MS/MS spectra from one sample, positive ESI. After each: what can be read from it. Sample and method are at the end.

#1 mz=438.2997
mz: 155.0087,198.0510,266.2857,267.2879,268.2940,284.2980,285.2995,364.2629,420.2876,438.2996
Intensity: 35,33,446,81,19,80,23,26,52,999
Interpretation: A weak lead: LPE O-16:1, C21H44NO6P, [M+H]+. A better scan would help confirm this. Estimated probability 0.52. Eluted at 7.4 min.
Assigned peaks: 266.2857 = C18H36N+ | 364.2629 = C18H39NO4P+ loss of C3H6O2 | 420.2876 = C21H43NO5P+ loss of H2O | 438.2996 = C21H45NO6P+ precursor

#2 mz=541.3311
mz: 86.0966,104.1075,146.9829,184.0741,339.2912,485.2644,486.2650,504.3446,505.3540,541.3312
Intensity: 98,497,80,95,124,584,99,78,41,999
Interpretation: Small ions: 104.1075 C5H14NO+, 86.0966 C5H12N+. Commonly read as 104.1075 (choline), though other structures fit. No confident formula. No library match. Eluted at 7.5 min.

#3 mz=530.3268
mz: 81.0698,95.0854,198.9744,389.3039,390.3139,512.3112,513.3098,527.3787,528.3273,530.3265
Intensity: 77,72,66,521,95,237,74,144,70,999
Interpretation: The ion is C27H49NO7P+. A better scan would help confirm this. Estimated probability 0.94. Eluted at 7.6 min.
Assigned peaks: 81.0698 = C6H9+ | 95.0854 = C7H11+ | 389.3039 = C25H41O3+ | 390.3139 = C21H45NO3P+ | 530.3265 = C27H49NO7P+ precursor

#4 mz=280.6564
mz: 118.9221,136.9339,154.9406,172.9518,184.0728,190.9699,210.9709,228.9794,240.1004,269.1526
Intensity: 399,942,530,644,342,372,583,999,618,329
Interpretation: Reads as inorganic or metal-containing ion. A better scan would help confirm this. Estimated probability 0.75. Eluted at 7.4 min.

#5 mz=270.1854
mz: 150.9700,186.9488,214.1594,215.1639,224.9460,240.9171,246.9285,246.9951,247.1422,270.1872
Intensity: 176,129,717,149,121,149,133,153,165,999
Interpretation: Tentative composition C18H24NO+. Eluted at 8.0 min.

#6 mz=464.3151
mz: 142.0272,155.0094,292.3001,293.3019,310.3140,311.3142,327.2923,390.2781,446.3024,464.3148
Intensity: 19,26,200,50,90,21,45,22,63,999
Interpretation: A weak lead: LPE O-18:2, C23H46NO6P, [M+H]+. A better scan would help confirm this. Estimated probability 0.52. Eluted at 7.6 min.
Assigned peaks: 142.0272 = C2H9NO4P+ | 292.3001 = C20H38N+ | 390.2781 = C20H41NO4P+ loss of C3H6O2 | 446.3024 = C23H45NO5P+ loss of H2O | 464.3148 = C23H47NO6P+ precursor

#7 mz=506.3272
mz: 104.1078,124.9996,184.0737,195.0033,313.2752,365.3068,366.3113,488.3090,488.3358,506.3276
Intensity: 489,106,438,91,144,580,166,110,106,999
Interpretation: The ion is C25H49NO7P+. Likely class: Glycerophospholipids. A better scan would help confirm this. Estimated probability 0.98. Eluted at 7.7 min.
Assigned peaks: 104.1078 = C5H14NO+ | 124.9996 = C2H6O4P+ | 184.0737 = C5H15NO4P+ | 313.2752 = C19H37O3+ | 365.3068 = C23H41O3+ | 506.3276 = C25H49NO7P+ precursor

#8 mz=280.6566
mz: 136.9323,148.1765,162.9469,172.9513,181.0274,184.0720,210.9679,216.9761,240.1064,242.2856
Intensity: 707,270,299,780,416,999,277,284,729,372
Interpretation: Reads as inorganic or metal-containing ion. A better scan would help confirm this. Estimated probability 0.64. Eluted at 7.3 min.

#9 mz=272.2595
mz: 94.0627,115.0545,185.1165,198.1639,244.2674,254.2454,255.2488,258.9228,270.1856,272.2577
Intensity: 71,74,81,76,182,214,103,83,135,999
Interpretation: Tentative composition C16H34NO2+. Eluted at 7.8 min.

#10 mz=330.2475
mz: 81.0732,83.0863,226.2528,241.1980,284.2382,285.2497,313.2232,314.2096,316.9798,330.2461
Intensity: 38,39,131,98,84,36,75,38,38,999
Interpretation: Tentative composition C18H36NO2S+. A better scan would help confirm this. Eluted at 7.8 min.

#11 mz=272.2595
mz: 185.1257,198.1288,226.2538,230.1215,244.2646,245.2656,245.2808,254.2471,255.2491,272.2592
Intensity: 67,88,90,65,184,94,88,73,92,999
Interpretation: Tentative composition C16H34NO2+. Eluted at 7.8 min.

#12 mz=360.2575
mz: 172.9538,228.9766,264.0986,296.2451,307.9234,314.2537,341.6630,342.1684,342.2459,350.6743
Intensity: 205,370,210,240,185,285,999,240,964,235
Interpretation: Tentative composition C19H38NO3S+. Much of the strong signal is not assigned to this ion. Eluted at 7.8 min.

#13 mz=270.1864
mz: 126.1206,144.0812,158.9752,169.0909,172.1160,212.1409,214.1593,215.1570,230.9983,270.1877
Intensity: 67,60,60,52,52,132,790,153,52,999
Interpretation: Small ions: 144.0812 C10H10N+. Formula candidates: C18H24NO+ (score 0.11, explains 25%). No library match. Eluted at 8.0 min.

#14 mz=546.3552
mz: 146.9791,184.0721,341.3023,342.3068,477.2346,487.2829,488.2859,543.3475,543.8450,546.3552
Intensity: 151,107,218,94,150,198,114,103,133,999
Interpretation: Tentative composition C26H54NNaO7P+. Eluted at 8.0 min.

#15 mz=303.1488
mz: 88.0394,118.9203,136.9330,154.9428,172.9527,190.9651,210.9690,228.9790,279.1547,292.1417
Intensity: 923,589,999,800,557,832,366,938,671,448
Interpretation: Small ions: 88.0394 C3H6NO2+. No confident formula. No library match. Eluted at 8.1 min.

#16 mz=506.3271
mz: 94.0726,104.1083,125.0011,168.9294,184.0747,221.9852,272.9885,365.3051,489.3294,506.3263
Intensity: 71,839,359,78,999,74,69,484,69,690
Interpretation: The ion is C25H49NO7P+. Likely class: Glycerophospholipids. A better scan would help confirm this. Estimated probability 0.97. Eluted at 7.7 min.
Assigned peaks: 125.0011 = C2H6O4P+ | 184.0747 = C5H15NO4P+ | 365.3051 = C23H41O3+ | 506.3263 = C25H49NO7P+ precursor

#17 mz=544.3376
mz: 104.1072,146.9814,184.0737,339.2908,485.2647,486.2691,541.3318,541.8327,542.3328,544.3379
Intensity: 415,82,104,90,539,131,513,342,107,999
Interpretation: Likely formula C26H52NO7P ([M+Na]+, ion C26H52NNaO7P+). Likely class: Glycerophospholipids. Estimated probability 0.95. Eluted at 7.5 min.
Assigned peaks: 104.1072 = C5H14NO+ | 146.9814 = C2H5NaO4P+ | 339.2908 = C21H39O3+ | 485.2647 = C23H43NaO7P+ loss of C3H9N | 544.3379 = C26H52NNaO7P+ precursor

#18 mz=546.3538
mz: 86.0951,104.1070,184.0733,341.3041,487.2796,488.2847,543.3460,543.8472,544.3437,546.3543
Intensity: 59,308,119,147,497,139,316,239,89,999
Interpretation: Probably LPC 18:0, C26H54NO7P, as [M+Na]+. Estimated probability 0.85. Eluted at 8.2 min.
Assigned peaks: 104.1070 = C5H14NO+ | 341.3041 = C21H41O3+ | 487.2796 = C23H45NaO7P+ loss of C3H9N | 546.3543 = C26H54NNaO7P+ precursor

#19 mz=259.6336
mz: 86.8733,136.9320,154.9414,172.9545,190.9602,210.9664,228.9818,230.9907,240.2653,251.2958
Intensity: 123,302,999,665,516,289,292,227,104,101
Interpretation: Reads as inorganic or metal-containing ion. Estimated probability 0.80. Eluted at 7.4 min.

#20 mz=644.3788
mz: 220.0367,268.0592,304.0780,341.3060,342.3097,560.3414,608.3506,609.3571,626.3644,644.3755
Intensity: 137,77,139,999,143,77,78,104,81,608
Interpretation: Tentative composition C29H59NO12P+. Estimated probability 0.59. Eluted at 7.6 min.
Assigned peaks: 220.0367 = C7H11NO5P+ | 268.0592 = C8H15NO7P+ | 341.3060 = C21H41O3+ | 626.3644 = C29H57NO11P+ loss of H2O | 644.3755 = C29H59NO12P+ precursor
Candidates for C29H58NO12P [M+H]+, with the chance of each: 0.14 CCCCCCCCCCCCCCCCCC(=O)OCC(O)COP(=O)(O)OCCNCC1(O)OCC(O)C(O)C1O | 0.09 CCCCCCCCCCCCCCCCCC(=O)OC(CO)COP(=O)(O)OCCNCC1(O)OCC(O)C(O)C1O | 0.77 none of these

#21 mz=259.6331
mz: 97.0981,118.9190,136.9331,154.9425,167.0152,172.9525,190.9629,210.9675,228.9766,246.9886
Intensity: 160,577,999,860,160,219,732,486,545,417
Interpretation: Reads as inorganic or metal-containing ion. Estimated probability 0.80. Eluted at 7.4 min.

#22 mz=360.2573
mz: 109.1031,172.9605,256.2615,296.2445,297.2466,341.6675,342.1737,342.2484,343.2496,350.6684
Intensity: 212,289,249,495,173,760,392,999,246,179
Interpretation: Neutral losses: H2O to 342.2484. No confident formula. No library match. Eluted at 7.8 min.

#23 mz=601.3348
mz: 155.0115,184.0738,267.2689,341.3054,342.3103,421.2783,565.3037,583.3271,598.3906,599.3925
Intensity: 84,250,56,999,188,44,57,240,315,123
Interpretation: A weak lead: LPI 18:0, C27H53O12P, [M+H]+. Estimated probability 0.67. Eluted at 8.0 min.
Assigned peaks: 155.0115 = C3H8O5P+ | 184.0738 = C9H12O4+• | 267.2689 = C18H35O+ | 341.3054 = C21H41O3+ | 421.2783 = C21H41O8+ | 583.3271 = C27H52O11P+ loss of H2O

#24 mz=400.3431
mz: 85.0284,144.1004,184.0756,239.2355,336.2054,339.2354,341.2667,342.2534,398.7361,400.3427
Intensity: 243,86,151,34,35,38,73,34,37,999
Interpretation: Small ions: 85.0284 C4H5O2+. No confident formula. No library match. Eluted at 7.6 min.

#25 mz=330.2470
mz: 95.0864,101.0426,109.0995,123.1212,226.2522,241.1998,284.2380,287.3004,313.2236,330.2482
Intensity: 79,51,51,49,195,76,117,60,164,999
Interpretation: Tentative composition C18H36NO2S+. A better scan would help confirm this. Eluted at 7.8 min.

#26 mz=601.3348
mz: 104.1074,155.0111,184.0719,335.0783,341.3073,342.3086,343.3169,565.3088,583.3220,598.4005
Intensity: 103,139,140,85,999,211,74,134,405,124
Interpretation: Probably LPI 18:0, C27H53O12P, as [M+H]+. A better scan would help confirm this. Estimated probability 0.75. Eluted at 8.0 min.
Assigned peaks: 155.0111 = C3H8O5P+ | 341.3073 = C21H41O3+

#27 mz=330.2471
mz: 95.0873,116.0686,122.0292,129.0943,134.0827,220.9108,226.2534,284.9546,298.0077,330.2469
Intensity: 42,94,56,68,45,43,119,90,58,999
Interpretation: Tentative composition C18H36NO2S+. A better scan would help confirm this. Eluted at 7.7 min.

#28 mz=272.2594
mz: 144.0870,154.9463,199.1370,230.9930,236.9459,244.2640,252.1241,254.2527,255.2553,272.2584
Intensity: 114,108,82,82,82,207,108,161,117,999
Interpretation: Tentative composition C16H34NO2+. Eluted at 7.8 min.

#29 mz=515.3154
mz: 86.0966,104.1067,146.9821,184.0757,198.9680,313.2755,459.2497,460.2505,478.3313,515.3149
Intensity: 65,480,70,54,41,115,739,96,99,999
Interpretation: Small ions: 104.1067 C5H14NO+, 86.0966 C5H12N+. Commonly read as 104.1067 (choline), though other structures fit. No confident formula. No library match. Eluted at 7.3 min.

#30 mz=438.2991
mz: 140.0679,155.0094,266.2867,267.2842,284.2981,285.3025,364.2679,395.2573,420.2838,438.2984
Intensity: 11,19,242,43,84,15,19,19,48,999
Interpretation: Tentative composition C21H45NO6P+. A better scan would help confirm this. Eluted at 7.5 min.

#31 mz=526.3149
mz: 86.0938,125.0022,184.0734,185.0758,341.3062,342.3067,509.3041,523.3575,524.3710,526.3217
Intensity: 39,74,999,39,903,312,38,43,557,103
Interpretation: Probably LPS 18:0, C24H48NO9P, as [M+H]+. Estimated probability 0.75. Eluted at 8.0 min.
Assigned peaks: 184.0734 = C5H15NO4P+ | 341.3062 = C21H41O3+

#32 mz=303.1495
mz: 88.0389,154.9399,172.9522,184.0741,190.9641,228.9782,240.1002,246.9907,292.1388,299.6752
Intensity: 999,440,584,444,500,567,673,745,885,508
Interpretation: Small ions: 88.0389 C3H6NO2+. No confident formula. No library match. Eluted at 8.0 min.

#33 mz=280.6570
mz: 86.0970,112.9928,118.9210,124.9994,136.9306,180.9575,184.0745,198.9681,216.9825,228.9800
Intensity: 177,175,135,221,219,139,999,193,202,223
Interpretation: Reads as inorganic or metal-containing ion. A better scan would help confirm this. Estimated probability 0.58. Eluted at 7.5 min.

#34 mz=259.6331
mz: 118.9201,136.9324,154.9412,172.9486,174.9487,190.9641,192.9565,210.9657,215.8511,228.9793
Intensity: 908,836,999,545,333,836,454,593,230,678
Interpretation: Reads as inorganic or metal-containing ion. Estimated probability 0.80. Eluted at 7.4 min.

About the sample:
Sample origin: Mus musculus
Instrument: Bruker impact HD (Q-TOF)
Preparation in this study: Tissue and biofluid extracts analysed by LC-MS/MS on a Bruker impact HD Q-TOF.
Sample metadata: treatment: poly(I:C) (maternal immune stimulation); time: embryonic day 17.5; material: fetal intestine
Study: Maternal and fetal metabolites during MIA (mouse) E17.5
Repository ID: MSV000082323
